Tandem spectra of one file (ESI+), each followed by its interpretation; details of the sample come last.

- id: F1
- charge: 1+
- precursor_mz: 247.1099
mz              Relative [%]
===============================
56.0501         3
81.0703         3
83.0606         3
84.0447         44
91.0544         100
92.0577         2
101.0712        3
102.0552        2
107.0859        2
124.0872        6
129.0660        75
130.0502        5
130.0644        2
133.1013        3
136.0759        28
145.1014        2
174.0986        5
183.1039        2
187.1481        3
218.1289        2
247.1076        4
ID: Fragments with one fitting formula: 136.0759 C8H10NO+, 129.0660 C5H9N2O2+, 91.0544 C7H7+, 84.0447 C4H6NO+. It comes off at 238 s.

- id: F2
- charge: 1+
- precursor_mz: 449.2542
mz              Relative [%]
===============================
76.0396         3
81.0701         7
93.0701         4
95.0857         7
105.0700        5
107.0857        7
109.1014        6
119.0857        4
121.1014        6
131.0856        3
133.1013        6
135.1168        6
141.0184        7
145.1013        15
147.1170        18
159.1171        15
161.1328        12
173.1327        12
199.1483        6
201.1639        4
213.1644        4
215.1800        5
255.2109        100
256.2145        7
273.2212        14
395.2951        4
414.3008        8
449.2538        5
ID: [M+H-H2O]+ of C25H38O8; a weak lead is Androsterone glucuronide, CC12CCC3C(CCC4CC(OC5OC(C(=O)O)C(O)C(O)C5O)CCC43C)C1CCC2=O or something close to it. Class: Steroids and steroid derivatives. Confidence 0.58. It comes off at 235 s.
Peak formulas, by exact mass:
449.2538 C25H37O7+ (precursor)
273.2212 C19H29O+
255.2109 C19H27+
215.1800 C16H23+
199.1483 C15H19+
173.1327 C13H17+
161.1328 C12H17+
159.1171 C12H15+
147.1170 C11H15+
145.1013 C11H13+
141.0184 C6H5O4+
135.1168 C10H15+
133.1013 C10H13+
121.1014 C9H13+
119.0857 C9H11+
109.1014 C8H13+
107.0857 C8H11+
105.0700 C8H9+
95.0857 C7H11+
93.0701 C7H9+
81.0701 C6H9+
Chance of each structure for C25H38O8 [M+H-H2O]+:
Androsterone glucuronide, CC12CCC3C(CCC4CC(OC5OC(C(=O)O)C(O)C(O)C5O)CCC43C)C1CCC2=O (0.58)
CC12CCC3C(CCC4CC(OC(=O)C(O)C(O)C(O)C(O)C=O)CCC43C)C1CCC2=O (0.05)
5alpha-dihydrotestosterone 17-O-(beta-glucuronate), CC12CCC(=O)CC1CCC1C2CCC2(C)C(OC3OC(C(=O)O)C(O)C(O)C3O)CCC12 (0.05)
other (0.32)

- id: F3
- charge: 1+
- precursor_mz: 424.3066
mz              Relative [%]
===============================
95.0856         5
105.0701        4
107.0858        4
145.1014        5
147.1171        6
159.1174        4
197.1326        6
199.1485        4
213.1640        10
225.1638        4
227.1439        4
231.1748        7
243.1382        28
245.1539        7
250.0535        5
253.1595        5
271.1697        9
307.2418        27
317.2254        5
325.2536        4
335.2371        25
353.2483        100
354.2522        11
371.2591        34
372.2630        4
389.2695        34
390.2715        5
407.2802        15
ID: [M+NH4]+ of C24H38O5, probably 3-alpha-7-beta-12-keto, CC(CCC(=O)O)C1CCC2C3C(O)CC4CC(O)CCC4(C)C3CC(=O)C12C. Class: Steroids and steroid derivatives. Confidence 0.81. It comes off at 240 s.
Peak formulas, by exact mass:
407.2802 C24H39O5+
389.2695 C24H37O4+
371.2591 C24H35O3+
353.2483 C24H33O2+
335.2371 C24H31O+
325.2536 C23H33O+
307.2418 C23H31+
231.1748 C16H23O+
227.1439 C16H19O+
225.1638 C17H21+
213.1640 C16H21+
199.1485 C15H19+
197.1326 C15H17+
147.1171 C11H15+
145.1014 C11H13+
107.0858 C8H11+
95.0856 C7H11+
Chance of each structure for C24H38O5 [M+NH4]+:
3-alpha-7-beta-12-keto, CC(CCC(=O)O)C1CCC2C3C(O)CC4CC(O)CCC4(C)C3CC(=O)C12C (0.81)
other (0.19)

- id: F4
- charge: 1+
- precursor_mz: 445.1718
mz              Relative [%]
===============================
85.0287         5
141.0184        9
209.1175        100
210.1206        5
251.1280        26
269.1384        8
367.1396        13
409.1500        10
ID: C20H29O11+; most likely C20H28O11 as [M+H]+. No structure assigned. Confidence 0.87. It comes off at 237 s.
Peak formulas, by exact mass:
409.1500 C20H25O9+
367.1396 C18H23O8+
269.1384 C14H21O5+
251.1280 C14H19O4+
209.1175 C12H17O3+
141.0184 C6H5O4+
85.0287 C4H5O2+
Chance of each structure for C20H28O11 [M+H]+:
CCCCCc1oc(CCC(=O)OC2OC(C(=O)O)C(O)C(O)C2O)c(C(=O)O)c1C (in silico) (0.11)
other (0.89)

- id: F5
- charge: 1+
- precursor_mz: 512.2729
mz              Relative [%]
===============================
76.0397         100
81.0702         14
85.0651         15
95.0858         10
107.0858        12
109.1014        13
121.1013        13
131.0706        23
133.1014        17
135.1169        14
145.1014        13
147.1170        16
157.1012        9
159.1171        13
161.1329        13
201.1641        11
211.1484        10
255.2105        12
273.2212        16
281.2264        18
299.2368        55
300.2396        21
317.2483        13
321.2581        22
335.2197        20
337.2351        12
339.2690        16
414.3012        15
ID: Fragments with one fitting formula: 161.1329 C12H17+, 159.1171 C12H15+, 157.1012 C12H13+, 147.1170 C11H15+, 145.1014 C11H13+, 135.1169 C10H15+, 133.1014 C10H13+, 131.0706 C6H11O3+, 121.1013 C9H13+, 109.1014 C8H13+, 107.0858 C8H11+, 95.0858 C7H11+, 85.0651 C5H9O+, 81.0702 C6H9+, 76.0397 C2H6NO2+. It comes off at 242 s.

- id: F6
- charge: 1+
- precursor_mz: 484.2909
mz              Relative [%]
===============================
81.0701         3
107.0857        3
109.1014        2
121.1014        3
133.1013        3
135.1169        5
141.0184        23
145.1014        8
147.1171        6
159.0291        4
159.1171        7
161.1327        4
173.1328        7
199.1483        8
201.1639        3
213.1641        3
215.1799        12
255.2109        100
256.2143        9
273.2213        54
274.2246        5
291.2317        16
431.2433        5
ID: Likely Androsterone glucuronide, CC12CCC3C(CCC4CC(OC5OC(C(=O)O)C(O)C(O)C5O)CCC43C)C1CCC2=O or a close isomer (C25H38O8, [M+NH4]+). Class: Steroids and steroid derivatives. Confidence 0.75. It comes off at 234 s.
Peak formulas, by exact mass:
431.2433 C25H35O6+
291.2317 C19H31O2+
273.2213 C19H29O+
255.2109 C19H27+
215.1799 C16H23+
199.1483 C15H19+
173.1328 C13H17+
159.1171 C12H15+
147.1171 C11H15+
145.1014 C11H13+
141.0184 C6H5O4+
135.1169 C10H15+
Chance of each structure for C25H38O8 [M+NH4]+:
Androsterone glucuronide, CC12CCC3C(CCC4CC(OC5OC(C(=O)O)C(O)C(O)C5O)CCC43C)C1CCC2=O (0.75)
5alpha-dihydrotestosterone 17-O-(beta-glucuronate), CC12CCC(=O)CC1CCC1C2CCC2(C)C(OC3OC(C(=O)O)C(O)C(O)C3O)CCC12 (0.05)
other (0.20)

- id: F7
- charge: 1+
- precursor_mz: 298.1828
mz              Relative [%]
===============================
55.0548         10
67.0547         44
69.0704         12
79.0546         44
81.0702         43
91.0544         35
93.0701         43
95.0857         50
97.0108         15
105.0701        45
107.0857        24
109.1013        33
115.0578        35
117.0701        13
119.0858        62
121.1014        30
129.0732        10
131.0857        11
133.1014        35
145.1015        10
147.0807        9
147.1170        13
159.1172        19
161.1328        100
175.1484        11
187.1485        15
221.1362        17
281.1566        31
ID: Candidate ion formulas, none certain: C16H28NO2S+ 0.74. Assuming C16H28NO2S+: main product ions: 281.1566 C16H25O2S+, 187.1485 C14H19+, 175.1484 C13H19+, 161.1328 C12H17+, 159.1172 C12H15+, 147.1170 C11H15+, 147.0807 C10H11O+, 145.1015 C11H13+, 133.1014 C10H13+, 131.0857 C10H11+, 129.0732 C7H13S+, 121.1014 C9H13+, 119.0858 C9H11+, 117.0701 C9H9+, 115.0578 C6H11S+, 109.1013 C8H13+, 107.0857 C8H11+, 105.0701 C8H9+, 97.0108 C5H5S+, 95.0857 C7H11+, 93.0701 C7H9+, 91.0544 C7H7+, 81.0702 C6H9+, 79.0546 C6H7+, 69.0704 C5H9+, 67.0547 C5H7+, 55.0548 C4H7+. Precursor loses NH3 to 281.1566. It comes off at 240 s.

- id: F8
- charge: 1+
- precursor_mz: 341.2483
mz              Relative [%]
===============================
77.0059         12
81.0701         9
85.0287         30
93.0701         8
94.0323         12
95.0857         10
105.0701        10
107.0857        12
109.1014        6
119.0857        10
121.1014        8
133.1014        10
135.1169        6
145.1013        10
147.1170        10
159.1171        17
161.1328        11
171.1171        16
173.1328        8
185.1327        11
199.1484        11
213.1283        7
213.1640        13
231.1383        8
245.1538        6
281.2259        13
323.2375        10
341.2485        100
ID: C23H33O2+; most likely C23H36O4 as [M+H-2H2O]+. No structure assigned. Class: Steroids and steroid derivatives. Confidence 0.83. It comes off at 236 s.
Peak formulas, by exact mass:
341.2485 C23H33O2+ (precursor)
323.2375 C23H31O+
281.2259 C21H29+
245.1538 C16H21O2+
231.1383 C15H19O2+
213.1640 C16H21+
213.1283 C15H17O+
199.1484 C15H19+
185.1327 C14H17+
173.1328 C13H17+
171.1171 C13H15+
161.1328 C12H17+
159.1171 C12H15+
147.1170 C11H15+
145.1013 C11H13+
135.1169 C10H15+
133.1014 C10H13+
121.1014 C9H13+
119.0857 C9H11+
109.1014 C8H13+
107.0857 C8H11+
105.0701 C8H9+
95.0857 C7H11+
93.0701 C7H9+
85.0287 C4H5O2+
81.0701 C6H9+
Chance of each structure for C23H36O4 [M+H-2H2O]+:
CC(CC(=O)O)C1CCC2C3C=CC4CC(O)CCC4(C)C3CC(O)C12C (0.08)
CC(CC(=O)O)C1C=CC2C3C(O)CC4CC(O)CCC4(C)C3CCC12C (in silico) (0.03)
other (0.89)

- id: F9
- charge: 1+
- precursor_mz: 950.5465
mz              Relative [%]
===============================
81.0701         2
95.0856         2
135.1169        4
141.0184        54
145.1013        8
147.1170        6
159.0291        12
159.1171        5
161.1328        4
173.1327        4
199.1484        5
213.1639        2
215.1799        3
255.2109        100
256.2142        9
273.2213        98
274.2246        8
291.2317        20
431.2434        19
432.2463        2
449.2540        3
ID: [2M+NH4]+ of C25H38O8; a weak lead is Androsterone glucuronide, CC12CCC3C(CCC4CC(OC5OC(C(=O)O)C(O)C(O)C5O)CCC43C)C1CCC2=O or something close to it. Class: Steroids and steroid derivatives. This ion alone may not settle the call. Confidence 0.68. It comes off at 238 s.
Peak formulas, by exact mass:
431.2434 C25H35O6+
291.2317 C19H31O2+
273.2213 C19H29O+
255.2109 C19H27+
199.1484 C15H19+
173.1327 C13H17+
161.1328 C12H17+
159.1171 C12H15+
159.0291 C6H7O5+
147.1170 C11H15+
145.1013 C11H13+
141.0184 C6H5O4+

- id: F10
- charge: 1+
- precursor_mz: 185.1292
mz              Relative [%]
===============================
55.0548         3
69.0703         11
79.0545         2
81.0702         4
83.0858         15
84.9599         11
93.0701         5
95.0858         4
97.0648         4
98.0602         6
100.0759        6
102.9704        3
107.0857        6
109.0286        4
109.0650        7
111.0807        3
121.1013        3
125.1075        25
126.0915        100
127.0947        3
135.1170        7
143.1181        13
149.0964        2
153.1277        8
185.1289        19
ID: C9H17N2O2+; most likely C9H16N2O2 as [M+H]+. No structure assigned. Confidence 0.80. It comes off at 241 s.
Peak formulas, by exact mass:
185.1289 C9H17N2O2+ (precursor)
143.1181 C7H15N2O+
126.0915 C7H12NO+
125.1075 C7H13N2+
109.0650 C7H9O+
107.0857 C8H11+
100.0759 C5H10NO+
98.0602 C5H8NO+
97.0648 C6H9O+
93.0701 C7H9+
83.0858 C6H11+
81.0702 C6H9+
69.0703 C5H9+
Chance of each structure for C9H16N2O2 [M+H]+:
N-[3-(2-oxopyrrolidin-1-yl)propyl]acetamide, CC(=O)NCCCN1CCCC1=O (0.35)
other (0.65)

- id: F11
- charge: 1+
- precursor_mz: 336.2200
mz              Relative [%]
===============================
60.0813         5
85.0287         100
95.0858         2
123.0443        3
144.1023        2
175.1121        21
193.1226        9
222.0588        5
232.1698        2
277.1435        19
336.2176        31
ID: Best ion formula, uncertain: C16H34NO4S+. This ion alone may not settle the call. Confidence 0.68. It comes off at 236 s.
Peak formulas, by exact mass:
336.2176 C16H34NO4S+ (precursor)
175.1121 C12H15O+
85.0287 C4H5O2+
60.0813 C3H10N+

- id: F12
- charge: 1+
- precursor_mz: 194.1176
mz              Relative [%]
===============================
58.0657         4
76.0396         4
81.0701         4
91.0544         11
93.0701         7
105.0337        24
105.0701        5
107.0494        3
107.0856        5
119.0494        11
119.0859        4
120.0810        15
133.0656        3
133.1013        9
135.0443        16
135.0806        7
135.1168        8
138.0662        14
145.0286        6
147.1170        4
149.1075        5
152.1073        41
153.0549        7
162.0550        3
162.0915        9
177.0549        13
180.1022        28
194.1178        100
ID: Composition C11H16NO2+; not identified further. This scan alone may not settle the call. Confidence 0.98. It comes off at 241 s.
Peak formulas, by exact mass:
194.1178 C11H16NO2+ (precursor)
180.1022 C10H14NO2+
162.0915 C10H12NO+
152.1073 C9H14NO+
135.1168 C10H15+
135.0806 C9H11O+
135.0443 C8H7O2+
133.1013 C10H13+
133.0656 C9H9O+
120.0810 C8H10N+
119.0859 C9H11+
119.0494 C8H7O+
107.0856 C8H11+
107.0494 C7H7O+
105.0701 C8H9+
105.0337 C7H5O+
93.0701 C7H9+
91.0544 C7H7+
81.0701 C6H9+
76.0396 C2H6NO2+
58.0657 C3H8N+
Chance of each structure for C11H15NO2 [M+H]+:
3,4-Methylenedioxy-N-methylamphetamine (MDMA), CNC(C)Cc1ccc2c(c1)OCO2 (0.14)
other (0.86)

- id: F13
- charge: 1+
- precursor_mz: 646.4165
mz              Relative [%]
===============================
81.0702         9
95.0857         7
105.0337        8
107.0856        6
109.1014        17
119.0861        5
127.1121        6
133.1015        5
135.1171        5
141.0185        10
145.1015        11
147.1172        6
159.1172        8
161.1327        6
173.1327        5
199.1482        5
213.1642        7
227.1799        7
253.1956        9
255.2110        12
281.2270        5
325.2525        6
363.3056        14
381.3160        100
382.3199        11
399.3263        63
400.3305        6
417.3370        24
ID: C33H60NO11+; most likely C33H56O11 as [M+NH4]+. No structure assigned. It comes off at 238 s.

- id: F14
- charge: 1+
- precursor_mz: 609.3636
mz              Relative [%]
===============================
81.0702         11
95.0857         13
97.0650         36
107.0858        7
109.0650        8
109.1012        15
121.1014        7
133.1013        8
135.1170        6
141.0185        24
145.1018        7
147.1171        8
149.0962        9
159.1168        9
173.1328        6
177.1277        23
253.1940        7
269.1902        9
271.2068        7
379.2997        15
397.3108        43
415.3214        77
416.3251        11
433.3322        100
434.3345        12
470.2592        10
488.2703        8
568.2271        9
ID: C33H53O10+; most likely C33H52O10 as [M+H]+. No structure assigned. Class: Steroids and steroid derivatives. Confidence 0.88. It comes off at 242 s.
Peak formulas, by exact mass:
433.3322 C27H45O4+
415.3214 C27H43O3+
397.3108 C27H41O2+
379.2997 C27H39O+
271.2068 C19H27O+
269.1902 C19H25O+
177.1277 C12H17O+
173.1328 C13H17+
159.1168 C12H15+
149.0962 C10H13O+
147.1171 C11H15+
145.1018 C11H13+
141.0185 C6H5O4+
135.1170 C10H15+
133.1013 C10H13+
121.1014 C9H13+
109.1012 C8H13+
109.0650 C7H9O+
107.0858 C8H11+
97.0650 C6H9O+
95.0857 C7H11+
81.0702 C6H9+

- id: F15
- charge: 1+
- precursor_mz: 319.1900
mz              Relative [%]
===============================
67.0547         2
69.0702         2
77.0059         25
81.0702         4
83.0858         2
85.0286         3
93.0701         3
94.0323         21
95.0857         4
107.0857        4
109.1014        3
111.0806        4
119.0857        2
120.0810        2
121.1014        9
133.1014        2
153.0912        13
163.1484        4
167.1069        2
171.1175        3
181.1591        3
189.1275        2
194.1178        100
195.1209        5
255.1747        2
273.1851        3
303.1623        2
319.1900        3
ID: Best ion formula, uncertain: C19H27O4+. This scan alone may not settle the call. Much of the strong signal is not assigned to this ion. It comes off at 240 s.

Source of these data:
Organism or sample type: Homo sapiens
Acquired on: Q Exactive
Study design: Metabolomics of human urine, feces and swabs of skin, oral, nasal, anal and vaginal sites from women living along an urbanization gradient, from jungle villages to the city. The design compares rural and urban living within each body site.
Sample: material: urine; extract: methanol; method: C18 positive ESI, Q Exactive; clinical group: healthy
Study: Amerindians UrbanizationGradient
Keywords: feces, urine, skin, urban
